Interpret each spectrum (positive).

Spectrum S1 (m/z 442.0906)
266.059	100	C11H12N3O3S+
156.011	51	C6H6NO2S+
200.081	17	C11H10N3O+
267.062	17
108.045	10	C6H6NO+
198.032	5	C7H8N3O2S+
178.898	4
381.653	4
111.056	4	C5H7N2O+
Result: [M+H]+ of C17H19N3O9S; a weak lead is Nc1ccc(S(=O)(=O)Nc2ccc(OC3OC(C(=O)O)C(O)C(O)C3O)cn2)cc1 or something close to it. Estimated probability 0.69. RT = 0.7 min.
Structure candidates for C17H19N3O9S [M+H]+, most likely first: Nc1ccc(S(=O)(=O)Nc2ccc(OC3OC(C(=O)O)C(O)C(O)C3O)cn2)cc1: 0.69; not listed: 0.31

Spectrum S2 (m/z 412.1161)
108.044	100	C6H6NO+
412.116	92	C17H22N3O7S+ (precursor)
250.064	63	C11H12N3O2S+
95.061	62	C5H7N2+
292.074	57	C13H14N3O3S+
156.011	38	C6H6NO2S+
318.063	37
124.039	31	C6H6NO2+
254.101	26	C12H16NO5+
135.067	25	C8H9NO+•
Result: Likely O=S(=O)(Nc1ccccn1)c1ccc(NC2OC(CO)C(O)C(O)C2O)cc1 (C17H21N3O7S, [M+H]+). Estimated probability 0.75. RT = 0.6 min.
Structure candidates for C17H21N3O7S [M+H]+, most likely first: O=S(=O)(Nc1ccccn1)c1ccc(NC2OC(CO)C(O)C(O)C2O)cc1: 0.75; not listed: 0.25

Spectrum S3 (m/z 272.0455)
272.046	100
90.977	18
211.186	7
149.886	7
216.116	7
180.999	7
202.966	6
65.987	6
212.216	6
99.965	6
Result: The ion is C11H11N3NaO2S+. Another ion of the same compound would help confirm this. RT = 1.5 min

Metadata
Species: Homo sapiens
Instrument: Q Exactive
Study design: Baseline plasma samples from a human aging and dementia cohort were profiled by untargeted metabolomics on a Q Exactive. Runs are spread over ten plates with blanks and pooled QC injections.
Material: blood plasma
Dataset: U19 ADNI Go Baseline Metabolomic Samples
